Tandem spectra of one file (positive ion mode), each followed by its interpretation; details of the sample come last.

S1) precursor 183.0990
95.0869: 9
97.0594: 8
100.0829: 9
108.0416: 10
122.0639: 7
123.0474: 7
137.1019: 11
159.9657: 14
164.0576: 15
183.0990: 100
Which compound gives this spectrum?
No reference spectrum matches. No confident formula. Retention 164 s.

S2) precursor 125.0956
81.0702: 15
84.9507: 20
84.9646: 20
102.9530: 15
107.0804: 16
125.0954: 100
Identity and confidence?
Ion formula probably C8H13O+. This scan alone may not settle the call. Retention 165 s.

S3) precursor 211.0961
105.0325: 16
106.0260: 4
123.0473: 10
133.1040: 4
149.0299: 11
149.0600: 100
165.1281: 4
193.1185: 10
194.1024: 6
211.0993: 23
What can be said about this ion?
C11H15O4+; most likely C11H14O4 as [M+H]+. No structure assigned. Estimated probability 0.77. Retention 165 s.
Annotated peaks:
149.0600 C9H9O2+ (C2H6O2 lost)
105.0325 C7H5O+ (C4H10O3 lost)
Ranked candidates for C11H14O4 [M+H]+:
0.19 2-(2-Hydroxyethoxy)ethyl benzoate, O=C(OCCOCCO)c1ccccc1
0.08 5-(3',5')-Dihydroxyphenyl-gamma-valerolactone, Oc1cc(O)cc(CC2CCC(O)O2)c1
0.73 other

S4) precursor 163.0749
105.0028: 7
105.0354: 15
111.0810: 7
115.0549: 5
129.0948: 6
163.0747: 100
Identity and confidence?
Ion formula C10H11O2+; adduct and structure open. This scan alone may not settle the call. Retention 165 s.

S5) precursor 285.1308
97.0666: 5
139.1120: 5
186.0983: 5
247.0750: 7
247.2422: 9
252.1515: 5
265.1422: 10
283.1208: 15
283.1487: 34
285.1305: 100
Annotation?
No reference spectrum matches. No confident formula. By mass alone: 97.0666 C6H9O+. Retention 165 s.

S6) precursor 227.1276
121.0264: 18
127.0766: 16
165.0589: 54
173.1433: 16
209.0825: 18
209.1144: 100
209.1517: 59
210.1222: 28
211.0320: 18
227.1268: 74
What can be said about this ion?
Ion formula C12H19O4+; adduct and structure open. This scan alone may not settle the call. Retention 166 s.

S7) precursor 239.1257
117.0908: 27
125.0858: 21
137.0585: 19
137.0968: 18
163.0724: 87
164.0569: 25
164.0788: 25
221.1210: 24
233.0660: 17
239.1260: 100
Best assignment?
Ion formula probably C13H19O4+. This scan alone may not settle the call. Retention 166 s.

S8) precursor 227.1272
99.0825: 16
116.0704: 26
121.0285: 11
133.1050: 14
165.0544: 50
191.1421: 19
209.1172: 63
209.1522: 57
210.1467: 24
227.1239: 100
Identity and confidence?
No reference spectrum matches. No confident formula. Precursor loses H2O to 209.1172. Retention 167 s.

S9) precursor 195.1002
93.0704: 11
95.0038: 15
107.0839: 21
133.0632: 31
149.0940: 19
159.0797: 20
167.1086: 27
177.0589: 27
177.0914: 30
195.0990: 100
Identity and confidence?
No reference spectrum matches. No confident formula. Precursor loses H2O to 177.0914, 2 H2O to 159.0797, CH2O2 to 149.0940. By mass alone: 93.0704 C7H9+. Retention 169 s.

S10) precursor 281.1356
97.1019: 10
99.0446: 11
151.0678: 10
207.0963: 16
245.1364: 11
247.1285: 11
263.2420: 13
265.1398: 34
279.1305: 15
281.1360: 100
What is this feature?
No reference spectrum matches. No confident formula. By mass alone: 97.1019 C7H13+. Retention 169 s.

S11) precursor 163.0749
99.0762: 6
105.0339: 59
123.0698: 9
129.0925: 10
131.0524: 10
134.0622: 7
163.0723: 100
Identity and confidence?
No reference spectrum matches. Formula candidates: C10H11O2+, score 0.19. Retention 169 s.

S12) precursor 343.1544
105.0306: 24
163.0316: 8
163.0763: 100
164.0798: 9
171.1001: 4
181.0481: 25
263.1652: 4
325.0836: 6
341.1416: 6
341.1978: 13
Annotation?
[M+H]+ of C20H22O5; best candidate, uncertain: Di(propylene glycol) dibenzoate, CC(COCC(C)OC(=O)c1ccccc1)OC(=O)c1ccccc1. Estimated probability 0.55. Retention 169 s.
Annotated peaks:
181.0481 C9H9O4+ (C11H14O lost)
163.0763 C10H11O2+ (C10H12O3 lost)
Ranked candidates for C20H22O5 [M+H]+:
0.55 Di(propylene glycol) dibenzoate, CC(COCC(C)OC(=O)c1ccccc1)OC(=O)c1ccccc1
0.07 2-(2-benzoyloxypropoxy)propyl benzoate, CC(COC(=O)c1ccccc1)OCC(C)OC(=O)c1ccccc1
0.07 3-(3-benzoyloxypropoxy)propyl benzoate, O=C(OCCCOCCCOC(=O)c1ccccc1)c1ccccc1
0.31 other

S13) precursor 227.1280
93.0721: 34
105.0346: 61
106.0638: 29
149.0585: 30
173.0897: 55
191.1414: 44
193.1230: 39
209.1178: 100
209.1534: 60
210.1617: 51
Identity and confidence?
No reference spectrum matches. No confident formula. Precursor loses H2O to 209.1178. Retention 170 s.

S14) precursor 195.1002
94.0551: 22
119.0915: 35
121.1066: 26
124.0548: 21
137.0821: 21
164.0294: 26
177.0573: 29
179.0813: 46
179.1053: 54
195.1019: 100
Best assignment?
Ion formula C11H15O3+; adduct and structure open. This scan alone may not settle the call. Much of the strong signal is not assigned to this ion. Retention 170 s.

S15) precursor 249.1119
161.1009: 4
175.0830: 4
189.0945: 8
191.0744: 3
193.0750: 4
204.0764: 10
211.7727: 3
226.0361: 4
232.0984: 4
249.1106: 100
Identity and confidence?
Ion formula probably C14H17O4+. This scan alone may not settle the call. Retention 173 s.

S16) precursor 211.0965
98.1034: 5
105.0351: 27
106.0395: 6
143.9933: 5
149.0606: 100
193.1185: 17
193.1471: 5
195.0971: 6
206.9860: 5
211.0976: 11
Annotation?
[M+H]+ of C11H14O4, probably 2-(2-Hydroxyethoxy)ethyl benzoate, O=C(OCCOCCO)c1ccccc1. Likely class: Benzene and substituted derivatives. This scan alone may not settle the call. Estimated probability 0.71. Retention 174 s.
Annotated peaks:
211.0976 C11H15O4+ precursor
149.0606 C9H9O2+ (piece *CCOC(=O)c1ccccc1)
105.0351 C7H5O+ benzoyl
Ranked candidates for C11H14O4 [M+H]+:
0.71 2-(2-Hydroxyethoxy)ethyl benzoate, O=C(OCCOCCO)c1ccccc1
0.29 other

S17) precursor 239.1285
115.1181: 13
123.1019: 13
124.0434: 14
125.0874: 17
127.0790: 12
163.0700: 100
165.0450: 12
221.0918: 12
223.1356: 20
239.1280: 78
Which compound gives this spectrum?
Ion formula probably C13H19O4+. This scan alone may not settle the call. Retention 175 s.

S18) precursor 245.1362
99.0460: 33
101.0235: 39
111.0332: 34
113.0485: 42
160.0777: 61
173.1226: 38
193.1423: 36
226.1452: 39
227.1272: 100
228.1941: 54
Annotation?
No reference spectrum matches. No confident formula. Precursor loses H2O to 227.1272. Retention 176 s.

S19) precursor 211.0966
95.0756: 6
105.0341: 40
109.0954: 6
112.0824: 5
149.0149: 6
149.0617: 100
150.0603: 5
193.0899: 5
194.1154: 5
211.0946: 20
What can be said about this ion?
Ion formula C11H15O4+; adduct and structure open. This scan alone may not settle the call. Much of the strong signal is not assigned to this ion. Retention 177 s.

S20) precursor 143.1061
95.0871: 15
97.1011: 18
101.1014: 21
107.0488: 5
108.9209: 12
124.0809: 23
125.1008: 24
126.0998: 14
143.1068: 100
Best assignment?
C8H15O2+; most likely C8H14O2 as [M+H]+. No structure assigned. Retention 178 s.

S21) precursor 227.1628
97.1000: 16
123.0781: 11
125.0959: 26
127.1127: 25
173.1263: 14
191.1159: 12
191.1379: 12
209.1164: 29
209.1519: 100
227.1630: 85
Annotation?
Ion formula probably C13H23O3+. Estimated probability 0.81. Retention 180 s.
Annotated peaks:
227.1630 C13H23O3+ precursor
209.1519 C13H21O2+ (H2O lost)
127.1127 C8H15O+ (C5H8O2 lost)
125.0959 C8H13O+ (C5H10O2 lost)
97.1000 C7H13+ (C6H10O3 lost)

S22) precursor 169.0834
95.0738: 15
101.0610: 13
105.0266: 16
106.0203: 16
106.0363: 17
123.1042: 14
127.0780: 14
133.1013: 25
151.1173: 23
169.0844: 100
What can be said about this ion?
Ion formula probably C7H14NaO3+. This scan alone may not settle the call. Retention 183 s.

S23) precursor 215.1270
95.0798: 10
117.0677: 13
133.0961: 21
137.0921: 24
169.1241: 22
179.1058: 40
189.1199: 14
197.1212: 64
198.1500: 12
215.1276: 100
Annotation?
Ion formula C11H19O4+; adduct and structure open. This scan alone may not settle the call. Retention 184 s.

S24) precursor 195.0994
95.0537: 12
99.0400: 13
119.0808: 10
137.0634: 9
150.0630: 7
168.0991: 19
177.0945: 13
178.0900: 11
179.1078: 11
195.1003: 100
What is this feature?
Ion formula probably C11H15O3+. This scan alone may not settle the call. Retention 185 s.

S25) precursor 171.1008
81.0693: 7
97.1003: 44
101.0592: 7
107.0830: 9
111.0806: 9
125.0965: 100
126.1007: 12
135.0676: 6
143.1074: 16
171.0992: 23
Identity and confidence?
C9H15O3+; most likely C9H14O3 as [M+H]+. No structure assigned. This scan alone may not settle the call. Estimated probability 0.76. Retention 188 s.
Annotated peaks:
143.1074 C8H15O2+ (CO lost)
125.0965 C8H13O+ (CH2O2 lost)
111.0806 C7H11O+ (C2H4O2 lost)
101.0592 C5H9O2+ (C4H6O lost)
97.1003 C7H13+ (C2H2O3 lost)
81.0693 C6H9+ (C3H6O3 lost)

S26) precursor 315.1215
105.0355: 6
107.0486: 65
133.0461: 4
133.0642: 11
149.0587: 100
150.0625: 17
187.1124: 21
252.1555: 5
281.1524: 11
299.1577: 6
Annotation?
C18H19O5+; most likely C18H18O5 as [M+H]+. No structure assigned. This scan alone may not settle the call. Estimated probability 0.75. Retention 189 s.
Annotated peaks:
187.1124 C13H15O+ (C5H4O4 lost)
149.0587 C9H9O2+ (C9H10O3 lost)
133.0642 C9H9O+ (C9H10O4 lost)
107.0486 C7H7O+
Ranked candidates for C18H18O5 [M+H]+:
0.06 4'-Hydroxyenterolactone, O=C1OCC(Cc2ccc(O)c(O)c2)C1Cc1cccc(O)c1
0.05 2'-Hydroxyenterolactone, O=C1OCC(Cc2cccc(O)c2O)C1Cc1cccc(O)c1
0.04 6'-Hydroxyenterolactone, O=C1OCC(Cc2cc(O)ccc2O)C1Cc1cccc(O)c1
0.85 other

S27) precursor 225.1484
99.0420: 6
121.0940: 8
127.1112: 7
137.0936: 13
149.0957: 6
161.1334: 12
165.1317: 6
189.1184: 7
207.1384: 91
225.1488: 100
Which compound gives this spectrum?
C13H21O3+; most likely C13H20O3 as [M+H]+. No structure assigned. Estimated probability 0.76. Retention 189 s.
Annotated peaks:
225.1488 C13H21O3+ precursor
207.1384 C13H19O2+ (H2O lost)
161.1334 C12H17+ (CH2O2 + H2O lost)
149.0957 C10H13O+ (C3H8O2 lost)
127.1112 C8H15O+ (C5H6O2 lost)
Ranked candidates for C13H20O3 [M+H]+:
0.11 CC(=O)CC12CCC(C)(COC1=O)C2(C)C
0.10 Annuionone A, CC(=O)CCC1C2(C)COC1(C)CC(=O)C2
0.05 CC12CCC3(OO1)C(C)(C)CC=CC3(C)O2
0.74 other

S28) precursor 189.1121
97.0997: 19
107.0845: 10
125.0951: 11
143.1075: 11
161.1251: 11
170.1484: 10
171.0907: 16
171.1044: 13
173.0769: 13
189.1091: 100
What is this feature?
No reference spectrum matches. No confident formula. Precursor loses CH2O2 to 143.1075. By mass alone: 97.0997 C7H13+. Retention 190 s.

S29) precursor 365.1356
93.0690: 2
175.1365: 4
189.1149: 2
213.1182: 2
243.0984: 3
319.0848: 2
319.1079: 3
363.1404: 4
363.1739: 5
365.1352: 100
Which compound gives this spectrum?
Ion formula C20H22NaO5+; adduct and structure open. Another ion of the same compound would help confirm this. Retention 191 s.

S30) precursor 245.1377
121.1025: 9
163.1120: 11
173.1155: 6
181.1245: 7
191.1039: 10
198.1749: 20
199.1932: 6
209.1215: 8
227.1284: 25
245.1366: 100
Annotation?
Ion formula probably C12H21O5+. Retention 192 s.

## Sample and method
Sample origin: Homo sapiens
Instrument: maXis
Material: skin swab
Extract: 80% methanol
Clinical group: deceased
Method: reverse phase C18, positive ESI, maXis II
Treatment: decomposition of donor body outdoors
Title: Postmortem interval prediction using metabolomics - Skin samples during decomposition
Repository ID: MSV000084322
